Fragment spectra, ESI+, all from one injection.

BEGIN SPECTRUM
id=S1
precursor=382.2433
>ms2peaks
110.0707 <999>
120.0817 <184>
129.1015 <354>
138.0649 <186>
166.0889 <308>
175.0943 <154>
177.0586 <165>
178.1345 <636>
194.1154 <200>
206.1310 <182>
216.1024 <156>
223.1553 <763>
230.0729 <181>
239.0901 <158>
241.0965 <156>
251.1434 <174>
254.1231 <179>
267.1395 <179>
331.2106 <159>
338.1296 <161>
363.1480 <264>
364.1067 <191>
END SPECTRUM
Fragments with one fitting formula: 120.0817 C8H10N+, 110.0707 C5H8N3+. Possible markers: 120.0817 (phenylalanine immonium), 110.0707 (histidine immonium). No confident formula. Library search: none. Eluted at 1.9 min.

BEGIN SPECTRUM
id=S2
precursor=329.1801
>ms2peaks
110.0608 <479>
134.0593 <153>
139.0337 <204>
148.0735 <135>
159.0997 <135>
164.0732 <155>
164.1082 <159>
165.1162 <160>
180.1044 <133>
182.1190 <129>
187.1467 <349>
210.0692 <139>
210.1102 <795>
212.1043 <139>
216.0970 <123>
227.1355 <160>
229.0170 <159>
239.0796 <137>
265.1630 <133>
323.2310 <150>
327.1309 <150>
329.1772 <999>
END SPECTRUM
Neutral losses: CH2O2 + H2O to 265.1630. Fragments with one fitting formula: 110.0608 C6H8NO+. No confident formula. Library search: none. Eluted at 1.9 min.

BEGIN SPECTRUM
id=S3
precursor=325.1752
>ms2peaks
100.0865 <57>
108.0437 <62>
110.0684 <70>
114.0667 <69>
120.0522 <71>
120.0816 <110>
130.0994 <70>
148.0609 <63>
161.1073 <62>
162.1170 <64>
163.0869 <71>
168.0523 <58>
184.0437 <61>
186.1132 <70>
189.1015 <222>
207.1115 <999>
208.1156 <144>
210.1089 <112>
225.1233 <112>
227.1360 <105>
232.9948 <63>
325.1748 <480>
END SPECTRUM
Fragments with one fitting formula: 161.1073 C10H13N2+, 120.0816 C8H10N+. No confident formula. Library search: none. Eluted at 2.2 min.

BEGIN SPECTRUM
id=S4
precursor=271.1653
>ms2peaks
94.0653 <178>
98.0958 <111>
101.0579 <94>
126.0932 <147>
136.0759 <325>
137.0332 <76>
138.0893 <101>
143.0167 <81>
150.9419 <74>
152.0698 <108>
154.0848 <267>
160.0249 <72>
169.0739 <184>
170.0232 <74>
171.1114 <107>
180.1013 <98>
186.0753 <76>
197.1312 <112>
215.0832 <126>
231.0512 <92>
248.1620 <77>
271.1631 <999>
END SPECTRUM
Neutral losses: C3H9NO2 to 180.1013. Fragments with one fitting formula: 98.0958 C6H12N+, 94.0653 C6H8N+. No confident formula. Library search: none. Eluted at 2.2 min.

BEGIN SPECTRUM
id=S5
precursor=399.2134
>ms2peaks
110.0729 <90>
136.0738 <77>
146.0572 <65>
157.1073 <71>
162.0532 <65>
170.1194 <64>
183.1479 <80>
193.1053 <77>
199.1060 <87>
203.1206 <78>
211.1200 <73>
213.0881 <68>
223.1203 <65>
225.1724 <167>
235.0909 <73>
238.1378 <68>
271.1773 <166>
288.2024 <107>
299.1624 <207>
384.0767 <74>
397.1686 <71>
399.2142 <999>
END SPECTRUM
No confident formula. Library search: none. Eluted at 2.3 min.

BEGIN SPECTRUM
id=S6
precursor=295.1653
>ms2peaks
91.0558 <66>
95.0586 <65>
97.0782 <83>
101.0625 <70>
110.0651 <77>
119.0483 <230> (C8H7O+)
120.0513 <64>
120.0808 <71> (C8H10N+)
133.0766 <112> (C8H9N2+)
135.0909 <89> (C8H11N2+)
136.0750 <999> (C8H10NO+)
137.0775 <190>
150.0988 <75>
162.0859 <60>
177.1017 <96> (C10H13N2O+)
179.1178 <77> (C10H15N2O+)
195.1125 <814> (C10H15N2O2+)
196.1157 <156>
197.1275 <146> (C10H17N2O2+ loss of C5H6O2)
216.1019 <61> (C13H14NO2+ loss of C2H9NO2)
293.1458 <88>
295.1648 <754> (precursor)
END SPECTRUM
[M+H]+ of C15H22N2O4; a weak lead is H-Tyr-Leu-OH, CC(C)CC(NC(=O)C(N)Cc1ccc(O)cc1)C(=O)O or something close to it. Class: Carboxylic acids and derivatives. Estimated probability 0.56. Eluted at 2.3 min.
Candidates for C15H22N2O4 [M+H]+, with the chance of each: H-Tyr-Leu-OH, CC(C)CC(NC(=O)C(N)Cc1ccc(O)cc1)C(=O)O, p=0.09; H-Tyr-Ile-OH, CCC(C)C(NC(=O)C(N)Cc1ccc(O)cc1)C(=O)O, p=0.08; 2-(6-aminohexanoylamino)-3-(4-hydroxyphenyl)propanoic acid, NCCCCCC(=O)NC(Cc1ccc(O)cc1)C(=O)O, p=0.06; H-Leu-Tyr-OH, CC(C)CC(N)C(=O)NC(Cc1ccc(O)cc1)C(=O)O, p=0.04; Ile-Tyr, CCC(C)C(N)C(=O)NC(Cc1ccc(O)cc1)C(=O)O, p=0.03; not listed, p=0.70

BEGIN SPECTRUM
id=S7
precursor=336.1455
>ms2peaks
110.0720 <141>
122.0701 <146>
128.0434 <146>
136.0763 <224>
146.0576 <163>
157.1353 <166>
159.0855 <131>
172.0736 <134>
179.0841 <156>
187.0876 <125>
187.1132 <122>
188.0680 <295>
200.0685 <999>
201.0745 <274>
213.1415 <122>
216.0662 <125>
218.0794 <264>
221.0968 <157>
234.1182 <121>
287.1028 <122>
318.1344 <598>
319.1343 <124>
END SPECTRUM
Best ion formula, uncertain: C17H22NO6+. This scan alone may not settle the call. Eluted at 2.4 min.

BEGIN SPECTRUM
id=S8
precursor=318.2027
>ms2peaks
110.0696 <45>
114.0907 <115> (C6H12NO+)
120.0813 <58> (C8H10N+)
128.1083 <53>
129.1004 <68>
142.0819 <41>
143.1163 <147>
150.0579 <67>
159.1127 <999> (C7H15N2O2+)
160.1151 <141>
173.1287 <199> (C8H17N2O2+)
316.1019 <40>
END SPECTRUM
Ion C14H28N3O5+, likely [M+H]+ of C14H27N3O5; structure open. Class: Carboxylic acids and derivatives. Estimated probability 0.86. Eluted at 2.5 min.

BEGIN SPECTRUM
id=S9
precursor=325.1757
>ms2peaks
101.0583 <86>
107.0603 <65> (C6H7N2+)
189.1007 <194>
207.1126 <999> (C11H15N2O2+)
208.1146 <110>
225.1226 <93> (C11H17N2O3+)
227.1389 <51> (C11H19N2O3+ loss of C5H6O2)
325.1749 <675> (precursor)
END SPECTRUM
Best ion formula, uncertain: C16H25N2O5+. This scan alone may not settle the call. Estimated probability 0.81. Eluted at 2.5 min.

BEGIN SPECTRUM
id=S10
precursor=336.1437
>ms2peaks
110.0709 <88>
120.0798 <113> (C8H10N+)
129.0674 <53>
129.1015 <59>
152.0400 <92>
172.0750 <89> (C11H10NO+)
173.1233 <58>
188.0685 <59>
200.0693 <999> (C12H10NO2+)
201.0717 <179>
208.0944 <55>
218.0814 <300> (C12H12NO3+)
219.1085 <83>
229.1121 <78>
240.1324 <58>
291.1394 <70>
299.1586 <65>
306.1253 <55>
317.1076 <62>
318.1326 <666> (C17H20NO5+ loss of H2O)
319.1336 <134>
336.1420 <104> (precursor)
END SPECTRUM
Best ion formula, uncertain: C17H22NO6+. Estimated probability 0.62. Eluted at 2.5 min.

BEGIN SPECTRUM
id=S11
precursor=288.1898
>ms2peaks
100.0722 <76>
107.0477 <95>
120.0799 <69> (C8H10N+)
128.0495 <89> (C9H6N+)
129.1023 <999> (C6H13N2O+)
130.0668 <80>
132.1036 <169>
141.1046 <63>
143.0772 <79>
143.1170 <258> (C7H15N2O+)
144.0782 <69>
144.1214 <74>
146.0634 <66>
157.0952 <103>
169.0695 <74>
170.0619 <96>
180.9974 <83>
196.0446 <71>
204.0166 <70>
210.0130 <82>
214.1043 <75>
222.0242 <70>
END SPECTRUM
Best ion formula, uncertain: C13H26N3O4+. This scan alone may not settle the call. Estimated probability 0.75. Eluted at 2.5 min.

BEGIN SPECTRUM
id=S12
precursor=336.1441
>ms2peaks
110.0711 <87>
114.0624 <95>
120.0788 <134>
129.1053 <93>
134.0226 <64> (C7H4NO2+)
136.0750 <96> (C8H10NO+)
146.0770 <80>
147.0846 <64>
164.0675 <67>
172.0742 <111>
173.1091 <68>
176.1116 <66>
192.0700 <64>
200.0703 <999> (C12H10NO2+)
201.0726 <139>
204.0957 <76>
218.0809 <220> (C12H12NO3+)
230.1278 <64>
275.0989 <65>
318.1324 <406> (C17H20NO5+ loss of H2O)
319.1354 <132>
336.1486 <128>
END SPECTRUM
Best ion formula, uncertain: C17H22NO6+. Estimated probability 0.80. Eluted at 2.5 min.

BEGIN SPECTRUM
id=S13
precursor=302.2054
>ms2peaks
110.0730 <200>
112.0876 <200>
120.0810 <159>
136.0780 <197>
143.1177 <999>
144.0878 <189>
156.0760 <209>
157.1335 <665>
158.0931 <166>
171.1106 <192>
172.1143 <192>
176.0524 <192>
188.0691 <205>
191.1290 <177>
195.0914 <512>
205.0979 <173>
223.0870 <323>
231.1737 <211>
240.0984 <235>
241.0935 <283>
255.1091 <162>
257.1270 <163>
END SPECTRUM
Best ion formula, uncertain: C14H28N3O4+. This scan alone may not settle the call. Much of the strong signal is not assigned to this ion. Eluted at 2.6 min.

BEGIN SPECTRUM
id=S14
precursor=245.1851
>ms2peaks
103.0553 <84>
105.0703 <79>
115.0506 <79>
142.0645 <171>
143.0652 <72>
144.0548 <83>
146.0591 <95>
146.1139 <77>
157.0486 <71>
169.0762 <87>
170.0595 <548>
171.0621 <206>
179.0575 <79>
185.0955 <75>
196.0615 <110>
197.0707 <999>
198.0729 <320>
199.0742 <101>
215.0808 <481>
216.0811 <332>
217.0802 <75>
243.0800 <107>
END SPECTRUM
No confident formula. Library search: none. Eluted at 2.6 min.

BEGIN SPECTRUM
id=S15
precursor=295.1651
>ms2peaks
95.0602 <45> (C5H7N2+)
97.0774 <58>
101.0595 <52> (C5H9O2+)
121.0766 <50> (C7H9N2+)
129.1040 <39>
133.0759 <268> (C8H9N2+)
136.0724 <49>
149.1086 <41>
177.1024 <92> (C10H13N2O+)
195.1127 <919> (C10H15N2O2+)
196.1160 <187>
197.1265 <70>
295.1646 <999> (precursor)
END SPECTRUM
Best ion formula, uncertain: C15H23N2O4+. Estimated probability 0.61. Eluted at 2.6 min.

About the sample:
Sample origin: Homo sapiens
Instrument: maXis
Study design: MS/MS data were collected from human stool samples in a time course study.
Method: maXis instrument, MS/MS
Material: stool
Dataset: Human Stool Study from Human Stool
Tags: Human, Time Course, Stool
